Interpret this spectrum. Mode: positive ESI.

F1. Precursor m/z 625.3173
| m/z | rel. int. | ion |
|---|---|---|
| 55.0546 | 27 | C4H7+ |
| 83.0856 | 34 | C6H11+ |
| 95.0865 | 17 | C7H11+ |
| 126.0221 | 47 |  |
| 126.0914 | 43 | C7H12NO+ |
| 180.1018 | 40 | C10H14NO2+ |
| 208.0997 | 18 | C14H12N2+• |
| 210.1154 | 16 | C14H14N2+• |
| 238.0745 | 20 | C14H10N2O2+• |
| 289.1538 | 24 | C16H21N2O3+ |
| 301.1536 | 36 | C17H21N2O3+ |
| 303.1702 | 24 | C17H23N2O3+ |
| 328.1658 | 26 | C18H22N3O3+ |
| 329.1725 | 51 | C15H25N2O6+ |
| 346.1924 | 28 | C22H24N3O+ |
| 404.2042 | 17 |  |
| 414.1848 | 18 | C18H28N3O8+ |
| 422.2076 | 46 | C24H28N3O4+ |
| 464.2184 | 100 | C26H30N3O5+ |
| 465.2211 | 33 |  |
| 482.2295 | 92 |  |
| 483.2322 | 30 |  |
| 500.2399 | 67 |  |
| 501.2430 | 27 |  |
| 589.3010 | 39 | C33H41N4O6+ |
| 590.3053 | 22 |  |
| 607.3118 | 32 | C33H43N4O7+ |
| 625.3254 | 41 | precursor |
ID: Tentative composition C33H45N4O8+. (p = 0.70). Eluted at 4.2 min.

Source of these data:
Sample origin: Mus musculus
MS platform: Q-Exactive
Preparation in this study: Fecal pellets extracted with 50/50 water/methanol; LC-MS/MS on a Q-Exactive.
Run details: dose: 6 weeks; cage: 5; genotype: LDLR knockout; treatment: intermittent hypoxia (IHH); extract: 50/50 water/methanol; medium: high-fat diet; latitude and longitude as deposited: 32.84 N, 117.26 W; time: collection 5; setting: In chamber; material: feces
Dataset: Mouse Fecal Metabolites
Repository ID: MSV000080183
